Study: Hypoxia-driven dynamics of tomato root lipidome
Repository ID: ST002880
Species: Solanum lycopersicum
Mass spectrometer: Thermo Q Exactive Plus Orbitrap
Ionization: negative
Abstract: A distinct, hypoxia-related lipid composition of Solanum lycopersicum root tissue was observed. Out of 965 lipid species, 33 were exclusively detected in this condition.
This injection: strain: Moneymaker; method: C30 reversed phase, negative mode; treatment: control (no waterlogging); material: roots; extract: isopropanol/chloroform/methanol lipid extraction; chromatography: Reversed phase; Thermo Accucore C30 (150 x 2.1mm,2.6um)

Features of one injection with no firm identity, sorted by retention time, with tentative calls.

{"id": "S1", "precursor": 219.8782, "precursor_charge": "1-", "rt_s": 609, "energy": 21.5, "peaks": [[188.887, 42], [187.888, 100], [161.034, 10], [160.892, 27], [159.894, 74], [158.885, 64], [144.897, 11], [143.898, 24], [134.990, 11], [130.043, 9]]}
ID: Reads as inorganic or metal-containing ion.

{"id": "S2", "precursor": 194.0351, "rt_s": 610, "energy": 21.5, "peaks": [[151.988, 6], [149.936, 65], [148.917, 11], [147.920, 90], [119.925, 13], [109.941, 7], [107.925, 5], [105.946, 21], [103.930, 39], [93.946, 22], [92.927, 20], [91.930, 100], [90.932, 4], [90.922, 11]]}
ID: Reads as inorganic or metal-containing ion. The spectrum may be mixed.

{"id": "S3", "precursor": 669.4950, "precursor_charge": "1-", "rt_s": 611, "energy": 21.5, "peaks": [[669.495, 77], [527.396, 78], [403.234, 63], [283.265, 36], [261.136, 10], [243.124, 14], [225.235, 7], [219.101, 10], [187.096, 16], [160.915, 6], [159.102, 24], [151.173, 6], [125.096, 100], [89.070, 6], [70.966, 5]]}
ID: Assigned ions: 527.396 C30H55O7-, 403.234 C20H35O8-. The ion is C38H69O9-. Class: Fatty Acyls.

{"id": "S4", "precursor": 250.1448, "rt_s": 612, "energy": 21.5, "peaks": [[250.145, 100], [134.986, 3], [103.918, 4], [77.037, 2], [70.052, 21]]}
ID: Reads as inorganic or metal-containing ion. This scan alone may not settle the call.

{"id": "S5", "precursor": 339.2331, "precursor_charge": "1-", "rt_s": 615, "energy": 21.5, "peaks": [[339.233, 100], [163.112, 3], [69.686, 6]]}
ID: The ion is C23H31O2-. This scan alone may not settle the call.

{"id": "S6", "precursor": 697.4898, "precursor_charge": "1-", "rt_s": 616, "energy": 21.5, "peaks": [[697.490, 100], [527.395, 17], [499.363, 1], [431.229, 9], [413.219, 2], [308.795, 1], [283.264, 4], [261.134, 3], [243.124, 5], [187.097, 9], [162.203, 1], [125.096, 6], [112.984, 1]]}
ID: Assigned ions: 527.395 C30H55O7-, 431.229 C21H35O9-. Best ion formula, uncertain: C39H69O10-.

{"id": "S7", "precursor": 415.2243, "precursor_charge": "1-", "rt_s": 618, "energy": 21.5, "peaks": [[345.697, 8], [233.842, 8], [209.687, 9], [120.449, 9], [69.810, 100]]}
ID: Best ion formula, uncertain: C23H31N2O5-. This ion alone may not settle the call. Much of the strong signal is not assigned to this ion.

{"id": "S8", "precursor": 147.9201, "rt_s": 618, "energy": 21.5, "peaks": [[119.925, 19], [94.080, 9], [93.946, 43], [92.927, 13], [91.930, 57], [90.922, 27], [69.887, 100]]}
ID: Reads as inorganic or metal-containing ion. This scan alone may not settle the call.
